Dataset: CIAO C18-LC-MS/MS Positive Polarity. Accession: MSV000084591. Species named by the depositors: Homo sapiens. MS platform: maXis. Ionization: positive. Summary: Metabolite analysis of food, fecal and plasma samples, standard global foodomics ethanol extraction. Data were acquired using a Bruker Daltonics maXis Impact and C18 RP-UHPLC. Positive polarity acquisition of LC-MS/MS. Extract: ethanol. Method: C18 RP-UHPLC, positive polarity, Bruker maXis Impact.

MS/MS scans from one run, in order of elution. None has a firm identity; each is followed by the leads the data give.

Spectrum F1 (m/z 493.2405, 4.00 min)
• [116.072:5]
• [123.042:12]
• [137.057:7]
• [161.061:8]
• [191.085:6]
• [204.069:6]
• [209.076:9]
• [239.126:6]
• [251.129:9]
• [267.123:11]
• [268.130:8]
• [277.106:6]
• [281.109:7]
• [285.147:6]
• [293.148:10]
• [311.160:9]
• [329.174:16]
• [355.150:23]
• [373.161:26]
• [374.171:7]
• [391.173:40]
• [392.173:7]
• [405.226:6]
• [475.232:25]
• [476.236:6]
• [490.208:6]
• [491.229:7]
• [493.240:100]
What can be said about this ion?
Losses from the precursor: H2O to 475.232. No formula scored well. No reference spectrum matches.

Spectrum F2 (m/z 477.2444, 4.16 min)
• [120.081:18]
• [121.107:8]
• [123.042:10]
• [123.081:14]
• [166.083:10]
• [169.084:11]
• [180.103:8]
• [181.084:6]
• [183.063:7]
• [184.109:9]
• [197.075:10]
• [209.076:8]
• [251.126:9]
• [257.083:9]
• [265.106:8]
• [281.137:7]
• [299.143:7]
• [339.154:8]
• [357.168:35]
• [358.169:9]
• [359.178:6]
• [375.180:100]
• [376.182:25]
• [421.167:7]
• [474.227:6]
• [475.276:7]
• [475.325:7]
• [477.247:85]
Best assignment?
By mass alone: 120.081 C8H10N+. Often a marker: 120.081 (phenylalanine immonium); isomers are possible. No formula scored well. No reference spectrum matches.

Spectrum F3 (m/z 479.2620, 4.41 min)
• [97.064:5]
• [101.060:6] (C5H9O2+)
• [119.086:5] (C9H11+)
• [123.042:8]
• [123.080:7]
• [137.059:8]
• [171.116:6]
• [177.129:5]
• [195.099:8] (C9H16NaO3+)
• [197.080:6]
• [207.093:6]
• [237.105:5]
• [251.126:7] (C12H20NaO4+)
• [255.121:9]
• [277.102:5]
• [279.121:6] (C13H20NaO5+)
• [281.138:9] (C15H21O5+)
• [297.180:5]
• [339.155:5]
• [341.172:24]
• [342.177:5]
• [343.172:6] (C15H28NaO7+)
• [359.184:44] (C19H28NaO5+)
• [360.184:11]
• [377.194:44] (C19H30NaO6+)
• [378.195:9]
• [461.254:8]
• [479.261:100] (C24H40NaO8+ precursor)
Annotation?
Best ion formula, uncertain: C24H40NaO8+.

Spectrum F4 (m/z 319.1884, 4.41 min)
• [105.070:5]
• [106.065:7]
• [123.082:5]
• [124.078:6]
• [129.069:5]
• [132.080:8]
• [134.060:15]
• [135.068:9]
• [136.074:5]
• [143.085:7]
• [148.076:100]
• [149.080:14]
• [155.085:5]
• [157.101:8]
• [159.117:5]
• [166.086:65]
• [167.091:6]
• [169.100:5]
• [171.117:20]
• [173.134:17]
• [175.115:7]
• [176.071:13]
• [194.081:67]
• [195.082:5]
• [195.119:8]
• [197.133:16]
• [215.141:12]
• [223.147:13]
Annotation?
By mass alone: 143.085 C11H11+, 132.080 C9H10N+, 106.065 C7H8N+, 105.070 C8H9+. No formula scored well. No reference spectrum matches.

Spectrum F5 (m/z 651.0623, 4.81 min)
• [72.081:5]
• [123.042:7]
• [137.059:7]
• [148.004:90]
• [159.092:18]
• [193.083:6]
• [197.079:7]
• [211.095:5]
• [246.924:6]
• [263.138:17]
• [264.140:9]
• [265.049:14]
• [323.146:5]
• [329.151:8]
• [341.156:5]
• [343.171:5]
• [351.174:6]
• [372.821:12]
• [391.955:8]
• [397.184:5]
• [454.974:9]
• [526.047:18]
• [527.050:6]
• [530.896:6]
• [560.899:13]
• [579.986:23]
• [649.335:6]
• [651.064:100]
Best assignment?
By mass alone: 159.092 C10H11N2+, 72.081 C4H10N+. Often a marker: 159.092 (tryptophan immonium); isomers are possible. No formula scored well. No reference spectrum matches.

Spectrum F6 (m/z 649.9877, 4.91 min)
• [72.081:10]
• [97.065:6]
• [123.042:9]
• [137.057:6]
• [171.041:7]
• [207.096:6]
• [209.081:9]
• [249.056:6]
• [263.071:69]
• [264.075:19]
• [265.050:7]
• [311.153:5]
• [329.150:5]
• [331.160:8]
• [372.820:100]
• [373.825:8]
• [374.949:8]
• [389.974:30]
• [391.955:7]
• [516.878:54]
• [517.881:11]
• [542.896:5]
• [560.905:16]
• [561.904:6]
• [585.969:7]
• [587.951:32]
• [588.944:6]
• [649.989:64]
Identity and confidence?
By mass alone: 97.065 C6H9O+, 72.081 C4H10N+. No formula scored well. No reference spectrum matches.

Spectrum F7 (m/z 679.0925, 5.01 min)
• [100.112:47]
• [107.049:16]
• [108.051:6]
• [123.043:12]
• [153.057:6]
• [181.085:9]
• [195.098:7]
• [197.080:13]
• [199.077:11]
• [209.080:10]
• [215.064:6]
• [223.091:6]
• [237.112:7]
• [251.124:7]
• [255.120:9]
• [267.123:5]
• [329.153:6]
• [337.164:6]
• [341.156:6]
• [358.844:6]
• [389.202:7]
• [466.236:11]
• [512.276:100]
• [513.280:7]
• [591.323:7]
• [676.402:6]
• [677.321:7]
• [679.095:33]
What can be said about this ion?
By mass alone: 107.049 C7H7O+, 100.112 C6H14N+. No formula scored well. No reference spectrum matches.

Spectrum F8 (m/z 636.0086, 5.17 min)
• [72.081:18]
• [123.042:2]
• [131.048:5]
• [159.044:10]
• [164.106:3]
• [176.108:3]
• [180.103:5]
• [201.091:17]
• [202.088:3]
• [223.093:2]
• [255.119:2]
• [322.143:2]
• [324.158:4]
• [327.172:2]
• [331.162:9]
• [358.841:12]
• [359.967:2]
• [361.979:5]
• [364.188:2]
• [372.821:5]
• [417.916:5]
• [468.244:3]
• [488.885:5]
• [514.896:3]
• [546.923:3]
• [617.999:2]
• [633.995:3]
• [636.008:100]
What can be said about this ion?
Losses from the precursor: H2O to 617.999. By mass alone: 72.081 C4H10N+. No formula scored well. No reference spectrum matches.

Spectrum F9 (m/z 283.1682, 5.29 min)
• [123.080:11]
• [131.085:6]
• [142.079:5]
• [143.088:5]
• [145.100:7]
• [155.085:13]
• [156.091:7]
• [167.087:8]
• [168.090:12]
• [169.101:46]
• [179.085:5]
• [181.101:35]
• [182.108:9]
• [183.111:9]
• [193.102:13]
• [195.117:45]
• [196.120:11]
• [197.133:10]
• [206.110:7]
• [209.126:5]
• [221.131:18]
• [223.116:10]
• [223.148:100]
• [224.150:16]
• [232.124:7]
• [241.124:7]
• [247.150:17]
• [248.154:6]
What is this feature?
Losses from the precursor: C2H4O2 to 223.148. Formula candidates: C19H23O2+ (56% of fragment height). If C19H23O2+: fragments: 223.148 C17H19+, 197.133 C15H17+, 195.117 C15H15+, 193.102 C15H13+, 181.101 C14H13+, 179.085 C14H11+, 169.101 C13H13+, 167.087 C13H11+, 155.085 C12H11+, 145.100 C11H13+. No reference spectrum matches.

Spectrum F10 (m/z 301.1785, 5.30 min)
• [123.081:14]
• [141.069:65] (C11H9+)
• [143.083:15]
• [155.086:44] (C12H11+)
• [156.091:17]
• [157.101:32] (C12H13+)
• [169.065:89] (C12H9O+)
• [169.101:80] (C13H13+)
• [170.068:16]
• [171.117:16] (C13H15+)
• [181.103:33]
• [182.109:25] (C14H14+•)
• [183.115:17]
• [187.074:17]
• [195.116:54]
• [197.058:25]
• [197.133:59] (C15H17+)
• [199.149:15] (C15H19+)
• [205.100:14]
• [213.164:25] (C16H21+ loss of C3H4O3)
• [215.070:21] (C13H11O3+ loss of C6H14)
• [221.134:13] (C17H17+ loss of C2H8O3)
• [223.110:18]
• [223.148:100] (C17H19+ loss of C2H6O3)
• [224.151:14]
• [243.149:55]
• [247.147:22] (C19H19+ loss of 3 H2O)
• [265.159:16] (C19H21O+ loss of 2 H2O)
Best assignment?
Best ion formula, uncertain: C19H25O3+. A better scan would help confirm this.
Chance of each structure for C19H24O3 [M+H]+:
Sageone, CC(C)c1cc2c(c(O)c1O)C1=C(CC2)C(C)(C)CCC1=O (11%)
CC1CCCC2(C)C1=C(O)C(=O)c1cc(C(C)C)c(O)cc12 (5%)
Cc1cc2c(cc(O)c1=O)C1(C=O)CCCC(C)(C)C1CC2 (3%)
CC(C)C1=C(O)C2=C(C(=O)C1=O)C1CCCC(C)(C)C1C=C2 (3%)
not listed (78%)

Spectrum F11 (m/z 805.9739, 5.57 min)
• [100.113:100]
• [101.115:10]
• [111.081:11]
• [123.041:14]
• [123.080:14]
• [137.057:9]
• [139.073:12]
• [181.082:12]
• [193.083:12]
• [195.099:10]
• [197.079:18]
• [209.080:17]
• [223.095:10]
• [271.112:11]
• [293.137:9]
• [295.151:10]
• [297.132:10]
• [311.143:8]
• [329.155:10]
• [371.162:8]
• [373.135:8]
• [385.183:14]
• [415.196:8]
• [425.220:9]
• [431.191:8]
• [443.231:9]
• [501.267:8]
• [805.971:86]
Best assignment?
By mass alone: 100.113 C6H14N+. No formula scored well. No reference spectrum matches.

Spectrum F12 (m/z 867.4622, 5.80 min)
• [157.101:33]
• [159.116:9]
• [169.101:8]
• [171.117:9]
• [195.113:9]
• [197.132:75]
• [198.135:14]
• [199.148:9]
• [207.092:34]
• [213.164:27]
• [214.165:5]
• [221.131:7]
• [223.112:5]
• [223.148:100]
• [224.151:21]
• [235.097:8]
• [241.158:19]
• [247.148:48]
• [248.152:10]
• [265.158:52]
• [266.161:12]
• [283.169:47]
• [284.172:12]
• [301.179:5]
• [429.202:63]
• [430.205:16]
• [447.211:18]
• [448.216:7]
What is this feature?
By mass alone: 171.117 C13H15+, 169.101 C13H13+, 159.116 C12H15+, 157.101 C12H13+. No formula scored well. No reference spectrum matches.

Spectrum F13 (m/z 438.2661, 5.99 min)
• [121.064:4]
• [123.042:7]
• [123.081:6]
• [131.085:8] (C10H11+)
• [143.086:10] (C11H11+)
• [145.101:10] (C11H13+)
• [157.101:10] (C12H13+)
• [158.109:6]
• [159.116:25] (C12H15+)
• [160.119:6]
• [171.117:9] (C13H15+)
• [173.132:100] (C13H17+)
• [174.136:21]
• [197.133:27] (C15H17+)
• [198.137:4]
• [199.148:66] (C15H19+)
• [200.150:8]
• [213.166:12]
• [223.149:14] (C17H19+)
• [229.103:9]
• [231.121:31] (C15H19S+)
• [232.124:4]
• [233.118:4] (C14H17O3+)
• [241.158:11]
• [259.169:14] (C17H23O2+)
• [273.130:4]
• [291.142:8] (C17H23O2S+)
• [319.173:5] (C19H27O2S+)
Annotation?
C24H40NO4S+; most likely C24H36O4S as [M+NH4]+. No structure assigned.
Chance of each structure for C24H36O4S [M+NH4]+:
CCC(C)C(=O)OC1CC(C)C=C2C=CC(C)C(CCC3CC(S)CC(=O)O3)C21 (in silico) (15%)
not listed (85%)

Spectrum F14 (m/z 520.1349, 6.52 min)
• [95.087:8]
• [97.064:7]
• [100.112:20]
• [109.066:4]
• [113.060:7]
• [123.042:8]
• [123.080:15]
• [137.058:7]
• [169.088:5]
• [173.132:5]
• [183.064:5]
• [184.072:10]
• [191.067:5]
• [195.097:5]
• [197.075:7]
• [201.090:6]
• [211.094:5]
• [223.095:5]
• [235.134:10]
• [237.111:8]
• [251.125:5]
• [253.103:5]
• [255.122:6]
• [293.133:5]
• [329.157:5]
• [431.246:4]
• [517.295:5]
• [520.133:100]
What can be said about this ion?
By mass alone: 173.132 C13H17+, 113.060 C6H9O2+, 100.112 C6H14N+. No formula scored well. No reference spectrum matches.

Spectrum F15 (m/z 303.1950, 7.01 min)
• [79.054:12] (C6H7+)
• [91.054:17] (C7H7+)
• [95.085:12] (C7H11+)
• [105.070:26] (C8H9+)
• [107.086:21] (C8H11+)
• [121.101:15] (C9H13+)
• [123.082:14]
• [131.086:45] (C10H11+)
• [137.098:12]
• [143.085:56] (C11H11+)
• [144.091:14]
• [145.101:66] (C11H13+)
• [155.084:21]
• [156.093:12] (C12H12+•)
• [157.102:39] (C12H13+)
• [158.106:18]
• [159.116:70]
• [169.101:31] (C13H13+)
• [171.118:47]
• [173.131:36]
• [183.116:38] (C14H15+)
• [184.124:14] (C14H16+•)
• [197.132:22] (C15H17+)
• [199.148:100] (C15H19+)
• [200.151:21]
• [201.164:33] (C15H21+)
• [225.163:46]
• [243.174:12] (C17H23O+ loss of C2H4O2)
What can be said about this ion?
C19H27O3+; most likely C19H26O3 as [M+H]+. No structure assigned.
Chance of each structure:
CC1C=C2C=CC(C)C(CCC3CC(=O)CC(=O)O3)C2CC1 as [M+H]+ (in silico) (5%)
CC1C=C2C=CC(C)C(CCC3CC=CC(=O)O3)C2C(O)C1 as [M+H]+ (4%)
Monacolin J, CC1C=C2C=CC(C)C(CCC3CC(O)CC(=O)O3)C2C(O)C1 as [M+H-H2O]+ (4%)
CC1C=CC2=CC(C)(O)CCC2C1CCC1CC=CC(=O)O1 as [M+H]+ (in silico) (3%)
not listed (84%)

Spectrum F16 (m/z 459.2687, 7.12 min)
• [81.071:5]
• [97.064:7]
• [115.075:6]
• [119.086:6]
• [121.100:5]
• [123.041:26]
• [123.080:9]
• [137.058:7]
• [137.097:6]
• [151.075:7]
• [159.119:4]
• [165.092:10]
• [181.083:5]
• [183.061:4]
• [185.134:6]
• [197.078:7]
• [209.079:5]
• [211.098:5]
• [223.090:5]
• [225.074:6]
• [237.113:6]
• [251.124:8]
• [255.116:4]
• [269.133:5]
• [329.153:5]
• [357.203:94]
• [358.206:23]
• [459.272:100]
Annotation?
By mass alone: 137.097 C9H13O+, 119.086 C9H11+. No formula scored well. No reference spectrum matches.

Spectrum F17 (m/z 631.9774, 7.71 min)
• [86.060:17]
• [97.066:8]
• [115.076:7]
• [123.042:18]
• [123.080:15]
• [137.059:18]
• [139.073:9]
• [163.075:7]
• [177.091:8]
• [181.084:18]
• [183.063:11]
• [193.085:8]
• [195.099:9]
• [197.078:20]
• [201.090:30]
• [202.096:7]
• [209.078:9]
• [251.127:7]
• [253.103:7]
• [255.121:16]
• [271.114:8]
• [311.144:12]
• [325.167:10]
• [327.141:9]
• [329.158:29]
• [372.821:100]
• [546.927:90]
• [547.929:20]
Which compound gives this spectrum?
By mass alone: 115.076 C6H11O2+, 86.060 C4H8NO+. No formula scored well. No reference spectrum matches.

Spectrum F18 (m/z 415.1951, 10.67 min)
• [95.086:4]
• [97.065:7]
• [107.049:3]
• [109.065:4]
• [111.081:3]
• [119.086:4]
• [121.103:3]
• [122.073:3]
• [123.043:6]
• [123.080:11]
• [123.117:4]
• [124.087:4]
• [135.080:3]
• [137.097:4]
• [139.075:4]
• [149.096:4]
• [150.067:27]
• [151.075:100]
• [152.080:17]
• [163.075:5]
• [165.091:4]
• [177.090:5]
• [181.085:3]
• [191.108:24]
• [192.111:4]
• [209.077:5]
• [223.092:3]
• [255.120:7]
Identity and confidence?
By mass alone: 97.065 C6H9O+. No formula scored well. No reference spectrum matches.
